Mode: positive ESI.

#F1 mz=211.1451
70.066 80 C4H8N+
86.097 53 C5H12N+
100.112 204 C6H14N+
111.045 999 C6H7O2+
112.049 117
115.055 45 C9H7+ loss of C2H12N2O2
193.134 109 C11H17N2O+ loss of H2O
211.146 118 C11H19N2O2+ precursor
C11H19N2O2+; most likely C11H18N2O2 as [M+H]+. No structure assigned. (p = 0.70). tR 388 s.
Possible structures for C11H18N2O2 [M+H]+ (probability): [5-[(piperidin-1-ylamino)methyl]furan-2-yl]methanol, OCc1ccc(CNN2CCCCC2)o1: 22% | not listed: 78%

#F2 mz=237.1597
91.054 45 C7H7+
92.050 200 C6H6N+
100.112 574 C6H14N+
120.045 999 C7H6NO+ (*C(=O)c1ccc(N)cc1)
133.104 54
163.089 52
164.070 172
[M+H]+ of C13H20N2O2, probably Procaine, CCN(CC)CCOC(=O)c1ccc(N)cc1. Likely class: Benzene and substituted derivatives. (p = 0.88). tR 389 s.
Possible structures for C13H20N2O2 [M+H]+ (probability): Procaine, CCN(CC)CCOC(=O)c1ccc(N)cc1: 88% | Metabutethamine, CC(C)CNCCOC(=O)c1cccc(N)c1: 4% | not listed: 8%

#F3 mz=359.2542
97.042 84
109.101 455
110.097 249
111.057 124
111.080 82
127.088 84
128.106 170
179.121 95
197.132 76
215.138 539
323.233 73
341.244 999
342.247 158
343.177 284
Losses from the precursor: H2O to 341.244. By mass alone: 110.097 C7H12N+, 109.101 C8H13+. tR 390 s.

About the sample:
Sample origin: Streptomyces sp. BRA-346
Acquired on: ESI-qQTOF Impact II
Medium: A1 medium
Dose: 100 ug/ml
Treatment: ampicillin
Study: Streptomyces sp. BRA-346 ChemicalElicitation
